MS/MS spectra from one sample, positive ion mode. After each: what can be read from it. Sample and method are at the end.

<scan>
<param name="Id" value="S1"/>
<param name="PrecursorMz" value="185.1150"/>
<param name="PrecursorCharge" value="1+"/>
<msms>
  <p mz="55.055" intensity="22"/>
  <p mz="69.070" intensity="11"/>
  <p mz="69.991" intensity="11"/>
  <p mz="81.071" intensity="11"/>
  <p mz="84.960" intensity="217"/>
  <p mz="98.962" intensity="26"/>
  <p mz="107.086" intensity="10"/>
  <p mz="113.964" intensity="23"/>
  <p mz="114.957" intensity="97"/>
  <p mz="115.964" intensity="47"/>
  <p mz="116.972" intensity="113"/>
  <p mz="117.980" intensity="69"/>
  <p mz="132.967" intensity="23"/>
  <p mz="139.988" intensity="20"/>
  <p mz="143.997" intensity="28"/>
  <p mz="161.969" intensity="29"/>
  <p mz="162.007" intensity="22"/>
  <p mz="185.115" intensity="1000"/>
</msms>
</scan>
Likely inorganic or metal-containing ion. A better scan would help confirm this. (p = 0.78). Eluted at 3.6 min.

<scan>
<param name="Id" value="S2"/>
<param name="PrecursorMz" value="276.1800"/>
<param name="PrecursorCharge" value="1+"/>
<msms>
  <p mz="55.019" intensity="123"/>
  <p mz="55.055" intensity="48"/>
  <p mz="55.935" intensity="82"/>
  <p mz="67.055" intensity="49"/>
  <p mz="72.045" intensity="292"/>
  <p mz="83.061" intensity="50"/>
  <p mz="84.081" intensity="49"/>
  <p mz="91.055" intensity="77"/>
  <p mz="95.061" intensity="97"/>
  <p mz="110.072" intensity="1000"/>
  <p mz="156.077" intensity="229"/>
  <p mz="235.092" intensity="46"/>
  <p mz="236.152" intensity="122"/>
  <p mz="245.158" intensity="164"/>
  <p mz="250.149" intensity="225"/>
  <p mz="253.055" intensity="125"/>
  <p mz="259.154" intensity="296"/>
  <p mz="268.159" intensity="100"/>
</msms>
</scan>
Likely formula C13H25NO5 ([M+H]+, ion C13H26NO5+). A better scan would help confirm this. (p = 0.85). Eluted at 3.6 min.
Annotated peaks: 55.019 = C3H3O+; 55.055 = C4H7+; 67.055 = C5H7+; 72.045 = C3H6NO+; 84.081 = C5H10N+ (C8H16O5 lost); 91.055 = C7H7+ (C6H19NO5 lost); 236.152 = C10H22NO5+ (C3H4 lost); 259.154 = C13H23O5+ (NH3 lost)

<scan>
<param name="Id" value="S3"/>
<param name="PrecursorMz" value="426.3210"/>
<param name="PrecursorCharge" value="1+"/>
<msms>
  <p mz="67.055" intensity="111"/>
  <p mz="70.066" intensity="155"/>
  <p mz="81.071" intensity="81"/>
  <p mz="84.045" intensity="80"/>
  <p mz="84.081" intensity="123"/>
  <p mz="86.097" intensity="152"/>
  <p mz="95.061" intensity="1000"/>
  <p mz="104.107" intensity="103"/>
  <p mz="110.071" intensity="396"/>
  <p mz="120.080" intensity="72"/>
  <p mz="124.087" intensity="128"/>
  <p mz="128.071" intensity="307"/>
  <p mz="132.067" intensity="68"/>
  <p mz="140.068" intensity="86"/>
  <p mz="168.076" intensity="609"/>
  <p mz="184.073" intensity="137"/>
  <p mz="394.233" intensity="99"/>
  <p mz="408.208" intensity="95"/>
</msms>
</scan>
Small ions: 104.107 C5H14NO+, 95.061 C5H7N2+, 86.097 C5H12N+, 84.081 C5H10N+, 84.045 C4H6NO+, 81.071 C6H9+, 70.066 C4H8N+, 67.055 C5H7+. Commonly read as 70.066 (proline immonium), though other structures fit. No confident formula. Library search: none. Eluted at 3.6 min.

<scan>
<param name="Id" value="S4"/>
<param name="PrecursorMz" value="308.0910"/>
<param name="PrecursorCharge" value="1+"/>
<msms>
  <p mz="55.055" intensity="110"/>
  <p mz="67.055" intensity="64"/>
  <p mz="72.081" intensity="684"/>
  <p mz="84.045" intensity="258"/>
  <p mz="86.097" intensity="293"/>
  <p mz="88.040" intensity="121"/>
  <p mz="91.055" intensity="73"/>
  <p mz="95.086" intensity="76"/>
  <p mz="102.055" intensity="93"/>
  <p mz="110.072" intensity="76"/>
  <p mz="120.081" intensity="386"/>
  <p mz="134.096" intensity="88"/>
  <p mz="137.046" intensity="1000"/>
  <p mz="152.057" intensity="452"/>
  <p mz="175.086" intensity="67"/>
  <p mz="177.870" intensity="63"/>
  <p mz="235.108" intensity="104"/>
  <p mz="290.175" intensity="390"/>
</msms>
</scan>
Small ions: 120.081 C8H10N+, 102.055 C4H8NO2+, 95.086 C7H11+, 91.055 C7H7+, 88.040 C3H6NO2+, 86.097 C5H12N+, 84.045 C4H6NO+, 72.081 C4H10N+, 67.055 C5H7+, 55.055 C4H7+. Commonly read as 120.081 (phenylalanine immonium), 86.097 (leucine or isoleucine immonium), 84.045 (glutamate or glutamine fragment), though other structures fit. Formula candidates: C10H18N3O6S+ (83% of fragment height). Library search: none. Eluted at 3.6 min.

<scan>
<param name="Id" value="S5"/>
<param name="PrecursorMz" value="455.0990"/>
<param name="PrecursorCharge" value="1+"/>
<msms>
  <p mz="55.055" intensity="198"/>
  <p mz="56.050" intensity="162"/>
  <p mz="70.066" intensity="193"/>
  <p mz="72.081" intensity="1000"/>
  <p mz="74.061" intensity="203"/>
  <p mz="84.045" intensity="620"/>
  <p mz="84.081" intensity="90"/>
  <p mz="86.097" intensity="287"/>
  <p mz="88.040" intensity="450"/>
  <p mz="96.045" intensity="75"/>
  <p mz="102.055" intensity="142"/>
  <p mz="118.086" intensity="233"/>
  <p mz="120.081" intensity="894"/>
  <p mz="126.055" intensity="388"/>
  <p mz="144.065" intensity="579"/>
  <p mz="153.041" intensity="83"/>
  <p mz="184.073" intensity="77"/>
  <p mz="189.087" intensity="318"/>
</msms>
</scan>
Small ions: 120.081 C8H10N+, 118.086 C5H12NO2+, 102.055 C4H8NO2+, 88.040 C3H6NO2+, 86.097 C5H12N+, 84.081 C5H10N+, 84.045 C4H6NO+, 74.061 C3H8NO+, 72.081 C4H10N+, 70.066 C4H8N+, 56.050 C3H6N+, 55.055 C4H7+. Commonly read as 120.081 (phenylalanine immonium), 84.045 (glutamate or glutamine fragment), 70.066 (proline immonium), though other structures fit. No confident formula. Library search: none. Eluted at 3.6 min.

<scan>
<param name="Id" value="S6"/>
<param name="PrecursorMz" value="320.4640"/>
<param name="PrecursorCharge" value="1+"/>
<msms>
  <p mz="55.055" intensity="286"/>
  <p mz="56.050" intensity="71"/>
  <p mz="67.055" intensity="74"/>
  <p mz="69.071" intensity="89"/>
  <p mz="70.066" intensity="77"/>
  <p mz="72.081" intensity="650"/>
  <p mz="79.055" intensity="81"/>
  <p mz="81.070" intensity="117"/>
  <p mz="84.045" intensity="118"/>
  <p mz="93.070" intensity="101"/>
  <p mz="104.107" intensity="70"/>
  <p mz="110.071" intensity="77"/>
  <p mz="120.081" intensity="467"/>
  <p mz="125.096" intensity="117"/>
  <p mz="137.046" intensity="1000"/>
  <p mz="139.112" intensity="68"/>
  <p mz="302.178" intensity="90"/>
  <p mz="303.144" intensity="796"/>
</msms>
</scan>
Small ions: 120.081 C8H10N+, 104.107 C5H14NO+, 93.070 C7H9+, 84.045 C4H6NO+, 81.070 C6H9+, 79.055 C6H7+, 72.081 C4H10N+, 70.066 C4H8N+, 69.071 C5H9+, 67.055 C5H7+, 56.050 C3H6N+, 55.055 C4H7+. Commonly read as 120.081 (phenylalanine immonium), though other structures fit. No confident formula. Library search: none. Eluted at 3.6 min.

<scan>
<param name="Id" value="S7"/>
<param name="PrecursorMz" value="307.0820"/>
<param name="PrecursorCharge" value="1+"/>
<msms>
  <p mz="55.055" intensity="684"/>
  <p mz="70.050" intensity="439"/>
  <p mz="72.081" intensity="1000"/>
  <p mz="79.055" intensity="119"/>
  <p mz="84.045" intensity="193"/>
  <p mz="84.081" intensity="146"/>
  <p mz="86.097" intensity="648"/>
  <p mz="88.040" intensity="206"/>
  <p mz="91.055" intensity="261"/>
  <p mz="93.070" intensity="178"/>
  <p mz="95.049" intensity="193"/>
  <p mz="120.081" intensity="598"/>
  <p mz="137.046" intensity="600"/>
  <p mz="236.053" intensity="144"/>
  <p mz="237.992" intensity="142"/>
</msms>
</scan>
Small ions: 120.081 C8H10N+, 93.070 C7H9+, 91.055 C7H7+, 88.040 C3H6NO2+, 86.097 C5H12N+, 84.081 C5H10N+, 84.045 C4H6NO+, 79.055 C6H7+, 72.081 C4H10N+, 55.055 C4H7+. Commonly read as 120.081 (phenylalanine immonium), 91.055 (benzyl or tropylium), 86.097 (leucine or isoleucine immonium), though other structures fit. No confident formula. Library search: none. Eluted at 3.6 min.

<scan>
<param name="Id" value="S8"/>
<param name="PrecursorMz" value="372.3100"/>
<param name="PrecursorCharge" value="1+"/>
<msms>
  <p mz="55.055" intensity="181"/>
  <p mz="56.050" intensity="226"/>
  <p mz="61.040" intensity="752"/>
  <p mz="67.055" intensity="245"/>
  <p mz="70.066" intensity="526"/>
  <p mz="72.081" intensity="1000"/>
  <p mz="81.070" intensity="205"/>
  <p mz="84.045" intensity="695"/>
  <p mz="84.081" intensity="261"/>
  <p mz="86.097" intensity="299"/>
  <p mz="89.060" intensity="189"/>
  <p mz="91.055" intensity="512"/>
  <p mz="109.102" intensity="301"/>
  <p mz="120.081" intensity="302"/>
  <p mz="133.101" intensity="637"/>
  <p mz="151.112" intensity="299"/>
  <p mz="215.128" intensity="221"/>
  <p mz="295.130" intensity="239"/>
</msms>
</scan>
Small ions: 133.101 C10H13+, 109.102 C8H13+, 91.055 C7H7+, 89.060 C4H9O2+, 86.097 C5H12N+, 84.081 C5H10N+, 84.045 C4H6NO+, 81.070 C6H9+, 72.081 C4H10N+, 70.066 C4H8N+, 67.055 C5H7+, 56.050 C3H6N+, 55.055 C4H7+. Commonly read as 91.055 (benzyl or tropylium), 89.060 (polyethylene glycol unit), 86.097 (leucine or isoleucine immonium), though other structures fit. No confident formula. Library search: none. Eluted at 3.6 min.

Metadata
Species: Papio
Mass spectrometer: Q Exactive
Preparation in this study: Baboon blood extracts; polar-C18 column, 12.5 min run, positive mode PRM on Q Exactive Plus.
Material: blood
Method: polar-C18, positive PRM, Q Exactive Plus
Dataset: Massive UTEP BB Pos PRM 04192019
